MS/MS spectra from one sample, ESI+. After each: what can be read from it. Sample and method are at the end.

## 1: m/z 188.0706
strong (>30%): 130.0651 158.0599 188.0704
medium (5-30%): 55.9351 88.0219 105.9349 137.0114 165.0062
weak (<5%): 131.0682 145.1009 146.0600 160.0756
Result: By mass alone: 158.0599 C10H8NO+, 130.0651 C9H8N+. Observed at 261 s.

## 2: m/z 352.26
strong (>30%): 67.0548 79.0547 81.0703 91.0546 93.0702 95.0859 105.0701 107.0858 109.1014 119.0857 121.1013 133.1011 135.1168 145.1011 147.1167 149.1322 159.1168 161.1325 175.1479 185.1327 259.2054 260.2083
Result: By mass alone: 147.1167 C11H15+, 135.1168 C10H15+, 133.1011 C10H13+, 119.0857 C9H11+, 93.0702 C7H9+. Observed at 262 s.

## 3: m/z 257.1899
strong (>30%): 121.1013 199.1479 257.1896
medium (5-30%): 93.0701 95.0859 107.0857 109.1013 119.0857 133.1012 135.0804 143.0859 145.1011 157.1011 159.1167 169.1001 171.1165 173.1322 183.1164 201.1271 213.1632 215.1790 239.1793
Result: By mass alone: 157.1011 C12H13+, 135.0804 C9H11O+, 121.1013 C9H13+, 119.0857 C9H11+, 107.0857 C8H11+. Observed at 263 s.

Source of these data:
Organism or sample type: Euphorbiaceae
Acquired on: Q-Exactive Plus
Preparation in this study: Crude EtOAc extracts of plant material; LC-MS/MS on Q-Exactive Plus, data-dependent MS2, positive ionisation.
Setting: New Caledonia
Extract: ethyl acetate
Method: Q-Exactive Plus, ddMS2, positive mode
Material: plant crude extract
Project: New Caledonian Euphorbiaceae part2
